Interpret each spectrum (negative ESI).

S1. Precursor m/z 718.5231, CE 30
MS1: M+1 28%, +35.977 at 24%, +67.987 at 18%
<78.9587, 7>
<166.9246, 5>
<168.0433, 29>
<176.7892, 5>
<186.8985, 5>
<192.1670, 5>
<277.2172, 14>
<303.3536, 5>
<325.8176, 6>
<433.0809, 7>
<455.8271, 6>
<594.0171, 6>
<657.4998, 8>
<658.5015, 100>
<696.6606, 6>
Tentative composition C38H74N2O8P-. What was isolated is the M+1 isotope of that ion. Confidence 0.77. RT = 9.8 min

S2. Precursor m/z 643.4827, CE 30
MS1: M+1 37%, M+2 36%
<78.9589, 10> [O3P-]
<81.9858, 5>
<140.0118, 69> [C2H7NO4P-]
<144.1093, 4>
<148.8150, 7>
<148.8207, 8>
<148.8265, 7>
<148.8328, 25>
<148.8389, 7>
<148.8447, 10>
<148.8506, 6>
<163.9169, 5>
<171.1029, 4> [C9H15O3-]
<213.8230, 4>
<219.8059, 5>
<220.9109, 4>
<279.2330, 18> [C18H31O2-]
<281.2493, 11> [C18H33O2-]
<291.2076, 4> [C17H27N2O2-]
<295.2269, 8> [C18H31O3-]
<314.9219, 5>
<362.8625, 5>
<563.9893, 5>
<597.4504, 6>
<643.4825, 100> [C35H68N2O6P- (precursor)]
A weak lead: PE-Cer 33:2;O2, C35H69N2O6P, [M-H]-. Confidence 0.64. RT = 9.9 min

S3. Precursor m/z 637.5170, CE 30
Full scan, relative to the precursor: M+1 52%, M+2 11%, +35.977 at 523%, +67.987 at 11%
<103.9933, 7>
<115.0085, 7>
<127.0510, 19> [C5H7N2O2-]
<145.0615, 24> [C5H9N2O3-]
<176.1804, 7>
<190.9781, 7>
<255.2332, 23> [C16H31O2-]
<326.7507, 7>
<381.2762, 8> [C21H37N2O4-]
<513.7639, 7>
<562.4549, 7>
<637.5158, 100> [C37H69N2O6- (precursor)]
Ion C37H69N2O6-, likely [M-H]- of C37H70N2O6; structure open. Likely class: Carboxylic acids and derivatives. This scan alone may not settle the call. Confidence 0.92. RT = 10.0 min.
Possible structures for C37H70N2O6 [M-H]- (probability): CCCCCCCCCCCCCCCC(=O)OCCCCCCCCCCCCCCCC(=O)NC(CCC(N)=O)C(=O)O (in silico): 0.08 | CCCCCCCCCCCCCCCC(=O)OC(CCCCCCCC)CCCCCCC(=O)NC(CCC(N)=O)C(=O)O (in silico): 0.08 | CCCCCCCCCCCCCCCC(=O)OC(CCCCCCCCCCCCC)CC(=O)NC(CCC(N)=O)C(=O)O (in silico): 0.03 | other: 0.81

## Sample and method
Sample origin: Helicoverpa armigera
MS platform: Thermo Fusion Tribrid Orbitrap
Preparation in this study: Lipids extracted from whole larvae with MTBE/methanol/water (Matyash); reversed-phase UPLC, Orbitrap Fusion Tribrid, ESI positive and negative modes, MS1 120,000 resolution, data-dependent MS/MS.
Method: negative mode
Medium: artificial diet
Material: whole larvae
Treatment: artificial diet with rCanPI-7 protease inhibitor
Time: late response (48 h)
Project: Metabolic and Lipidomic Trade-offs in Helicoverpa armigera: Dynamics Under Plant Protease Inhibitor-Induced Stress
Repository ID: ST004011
